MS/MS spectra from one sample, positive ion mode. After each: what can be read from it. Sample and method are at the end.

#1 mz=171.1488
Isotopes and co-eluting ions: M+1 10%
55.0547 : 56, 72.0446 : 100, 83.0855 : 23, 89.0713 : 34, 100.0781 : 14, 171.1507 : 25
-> [M+H]+ of C9H18N2O; best candidate, uncertain: 3-Cyclohexyl-1,1-dimethylurea, CN(C)C(=O)NC1CCCCC1. Retention time: 21.9 min. Energy setting: 53.
Ranked candidates for C9H18N2O [M+H]+: 3-Cyclohexyl-1,1-dimethylurea, CN(C)C(=O)NC1CCCCC1 52% | none of these 48%
Peak assignments: 55.0547 C4H7+ | 72.0446 C3H6NO+ (C6H13N lost) | 83.0855 C6H11+ (C3H8N2O lost) | 89.0713 C3H9N2O+ (C6H10 lost) | 171.1507 C9H19N2O+ precursor

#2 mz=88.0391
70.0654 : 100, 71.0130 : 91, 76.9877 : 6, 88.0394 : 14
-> Composition C3H6NO2+; not identified further. The spectrum may be mixed. Retention time: 21.9 min. Energy setting: 53.

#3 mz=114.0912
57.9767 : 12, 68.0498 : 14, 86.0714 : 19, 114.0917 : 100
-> Tentative composition C6H12NO+. The spectrum may be mixed. Retention time: 21.9 min. Energy setting: 53.

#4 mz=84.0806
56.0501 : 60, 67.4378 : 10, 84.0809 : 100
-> Composition C5H10N+; not identified further. This scan alone may not settle the call. The spectrum may be mixed. Retention time: 22.0 min. Energy setting: 53.
Ranked candidates for C5H11NO [M+H-H2O]+: Prolinol, OCC1CCCN1 22% | none of these 78%
Peak assignments: 56.0501 C3H6N+ (C2H4 lost) | 84.0809 C5H10N+ precursor

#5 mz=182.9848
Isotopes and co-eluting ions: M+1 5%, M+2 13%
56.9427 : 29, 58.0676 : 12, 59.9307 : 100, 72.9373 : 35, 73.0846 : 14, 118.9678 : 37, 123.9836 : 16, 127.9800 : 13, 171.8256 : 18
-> Reads as inorganic or metal-containing ion. Retention time: 22.0 min. Energy setting: 53.

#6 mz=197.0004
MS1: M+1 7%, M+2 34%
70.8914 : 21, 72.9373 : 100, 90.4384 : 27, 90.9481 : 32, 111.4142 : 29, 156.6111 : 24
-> Reads as inorganic or metal-containing ion. This scan alone may not settle the call. Retention time: 22.0 min. Energy setting: 53.

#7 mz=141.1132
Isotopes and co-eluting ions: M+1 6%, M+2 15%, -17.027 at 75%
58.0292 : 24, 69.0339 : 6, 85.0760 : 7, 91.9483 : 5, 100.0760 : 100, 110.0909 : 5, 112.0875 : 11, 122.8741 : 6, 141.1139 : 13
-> Composition C6H13N4+; not identified further. Much of the strong signal is not assigned to this ion. Retention time: 22.0 min. Energy setting: 53.

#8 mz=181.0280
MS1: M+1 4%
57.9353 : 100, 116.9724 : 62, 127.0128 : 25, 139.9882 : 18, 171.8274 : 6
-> Reads as inorganic or metal-containing ion. Retention time: 22.0 min. Energy setting: 53.

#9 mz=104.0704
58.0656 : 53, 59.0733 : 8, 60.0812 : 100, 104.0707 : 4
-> Ion C4H10NO2+, likely [M+H]+ of C4H9NO2; structure open. The spectrum may be mixed. Retention time: 22.0 min. Energy setting: 53.
Peak assignments: 58.0656 C3H8N+ (CH2O2 lost) | 60.0812 C3H10N+ (CO2 lost) | 104.0707 C4H10NO2+ precursor

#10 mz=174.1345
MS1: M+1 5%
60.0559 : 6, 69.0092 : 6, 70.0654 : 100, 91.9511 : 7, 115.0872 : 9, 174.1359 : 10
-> Ion C6H16N5O+, likely [M+H]+ of C6H15N5O; structure open. Retention time: 22.0 min. Energy setting: 53.
Ranked candidates for C6H15N5O [M+H]+: 2-amino-5-carbamimidamidopentanimidic acid, N=C(N)NCCCC(N)C(N)=O 15% | none of these 85%
Peak assignments: 69.0092 C2HN2O+ | 70.0654 C4H8N+ | 115.0872 C5H11N2O+ (CH5N3 lost) | 174.1359 C6H16N5O+ precursor

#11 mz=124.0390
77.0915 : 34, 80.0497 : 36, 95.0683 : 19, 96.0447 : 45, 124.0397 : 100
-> Ion C6H6NO2+, likely [M+H]+ of C6H5NO2; structure open. The spectrum may be mixed. Retention time: 22.0 min. Energy setting: 53.
Ranked candidates for C6H5NO2 [M+H]+: nicotinic acid, O=C(O)c1cccnc1 48% | Isonicotinic acid, O=C(O)c1ccncc1 16% | none of these 36%
Peak assignments: 80.0497 C5H6N+ (CO2 lost) | 96.0447 C5H6NO+ (CO lost) | 124.0397 C6H6NO2+ precursor

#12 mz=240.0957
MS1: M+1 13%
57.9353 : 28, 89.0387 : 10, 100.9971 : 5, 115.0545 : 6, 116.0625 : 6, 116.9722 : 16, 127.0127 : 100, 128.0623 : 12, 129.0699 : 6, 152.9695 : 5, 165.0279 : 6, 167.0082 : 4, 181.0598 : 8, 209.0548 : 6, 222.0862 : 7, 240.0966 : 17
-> Composition C13H17ClNO+; not identified further. What was isolated is the M+2 isotope of that ion. Retention time: 22.0 min. Energy setting: 53.

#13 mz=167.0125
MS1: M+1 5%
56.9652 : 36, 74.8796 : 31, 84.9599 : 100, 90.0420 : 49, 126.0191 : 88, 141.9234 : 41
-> Reads as inorganic or metal-containing ion. This scan alone may not settle the call. Retention time: 22.0 min. Energy setting: 53.

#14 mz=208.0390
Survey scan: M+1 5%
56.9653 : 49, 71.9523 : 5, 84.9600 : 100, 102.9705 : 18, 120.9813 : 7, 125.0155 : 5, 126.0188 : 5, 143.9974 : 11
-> Reads as inorganic or metal-containing ion. Retention time: 22.0 min. Energy setting: 53.

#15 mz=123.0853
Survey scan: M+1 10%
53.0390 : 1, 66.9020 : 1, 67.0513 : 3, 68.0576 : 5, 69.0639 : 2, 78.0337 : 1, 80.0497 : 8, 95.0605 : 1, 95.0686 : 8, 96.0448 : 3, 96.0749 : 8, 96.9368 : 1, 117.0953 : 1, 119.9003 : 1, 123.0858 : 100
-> Losses from the precursor: HCN to 96.0749. Retention time: 22.1 min. Energy setting: 53.

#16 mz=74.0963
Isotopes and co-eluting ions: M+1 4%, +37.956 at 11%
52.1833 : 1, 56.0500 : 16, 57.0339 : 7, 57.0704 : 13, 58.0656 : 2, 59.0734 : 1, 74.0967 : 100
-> Ion C4H12N+, likely [M+H]+ of C4H11N; structure open. Retention time: 22.1 min. Energy setting: 53.

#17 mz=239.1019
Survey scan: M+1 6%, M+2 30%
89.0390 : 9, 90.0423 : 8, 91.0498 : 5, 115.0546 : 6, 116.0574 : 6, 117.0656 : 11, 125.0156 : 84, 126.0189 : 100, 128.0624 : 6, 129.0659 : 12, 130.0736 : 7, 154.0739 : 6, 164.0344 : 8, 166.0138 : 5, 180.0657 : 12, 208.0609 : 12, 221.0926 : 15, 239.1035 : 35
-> Composition C13H17ClNO+; not identified further. What was isolated is the M+1 isotope of that ion. Retention time: 22.1 min. Energy setting: 53.

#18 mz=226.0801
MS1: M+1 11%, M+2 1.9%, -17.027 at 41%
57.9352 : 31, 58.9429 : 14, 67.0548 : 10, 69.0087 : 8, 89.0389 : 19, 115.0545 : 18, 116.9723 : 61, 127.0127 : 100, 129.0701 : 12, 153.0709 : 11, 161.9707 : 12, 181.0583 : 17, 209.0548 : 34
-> Composition C12H15ClNO+; not identified further. What was isolated is the M+2 isotope of that ion. Retention time: 22.1 min. Energy setting: 53.

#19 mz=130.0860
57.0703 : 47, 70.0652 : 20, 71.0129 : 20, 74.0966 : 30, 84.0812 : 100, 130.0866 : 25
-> Ion C6H12NO2+, likely [M+H]+ of C6H11NO2; structure open. The spectrum may be mixed. Retention time: 22.1 min. Energy setting: 53.
Ranked candidates for C6H11NO2 [M+H]+: Pipecolic acid, O=C(O)C1CCCCN1 34% | none of these 66%
Peak assignments: 57.0703 C4H9+ (C2H3NO2 lost) | 70.0652 C4H8N+ (C2H4O2 lost) | 71.0129 C3H3O2+ (C3H9N lost) | 74.0966 C4H12N+ (C2O2 lost) | 84.0812 C5H10N+ (CH2O2 lost) | 130.0866 C6H12NO2+ precursor

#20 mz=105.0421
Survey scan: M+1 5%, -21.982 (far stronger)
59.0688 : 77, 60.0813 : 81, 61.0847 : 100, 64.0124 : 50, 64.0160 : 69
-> Composition C4H6N2Na+; not identified further. Another ion of the same compound would help confirm this. Retention time: 22.1 min. Energy setting: 53.

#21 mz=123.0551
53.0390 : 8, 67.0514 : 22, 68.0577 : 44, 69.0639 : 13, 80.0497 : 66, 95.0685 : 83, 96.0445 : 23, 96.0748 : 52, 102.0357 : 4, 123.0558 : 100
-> Composition C6H7N2O+; not identified further. The spectrum may be mixed. Retention time: 22.1 min. Energy setting: 53.

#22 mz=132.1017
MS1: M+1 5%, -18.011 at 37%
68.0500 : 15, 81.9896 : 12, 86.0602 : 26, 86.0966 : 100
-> Ion C6H14NO2+, likely [M+H]+ of C6H13NO2; structure open. Retention time: 22.1 min. Energy setting: 53.
Ranked candidates for C6H13NO2 [M+H]+: Leucine, CC(C)CC(N)C(=O)O 11% | none of these 89%
Peak assignments: 68.0500 C4H6N+ (C2H8O2 lost) | 86.0602 C4H8NO+ (C2H6O lost) | 86.0966 C5H12N+ (CH2O2 lost)

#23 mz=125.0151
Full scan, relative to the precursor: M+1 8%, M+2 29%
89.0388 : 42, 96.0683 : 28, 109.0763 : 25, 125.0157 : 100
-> Composition C7H6Cl+; not identified further. This scan alone may not settle the call. Retention time: 22.1 min. Energy setting: 53.

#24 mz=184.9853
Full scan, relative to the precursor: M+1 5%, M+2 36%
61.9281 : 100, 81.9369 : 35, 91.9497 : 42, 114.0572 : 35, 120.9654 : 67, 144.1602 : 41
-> Reads as inorganic or metal-containing ion. Retention time: 22.1 min. Energy setting: 53.

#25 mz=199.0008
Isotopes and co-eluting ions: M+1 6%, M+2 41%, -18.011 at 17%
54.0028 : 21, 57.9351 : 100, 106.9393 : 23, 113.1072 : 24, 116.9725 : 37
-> Reads as inorganic or metal-containing ion. Retention time: 22.2 min. Energy setting: 53.

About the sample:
Sample origin: Rattus norvegicus
Acquired on: Thermo Q Exactive Orbitrap
Health: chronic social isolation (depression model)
Dose: 15 mg/kg/day
Time: 3 weeks treatment
Treatment: fluoxetine
Material: serum
Run details: group: Chronic social isolation
Project: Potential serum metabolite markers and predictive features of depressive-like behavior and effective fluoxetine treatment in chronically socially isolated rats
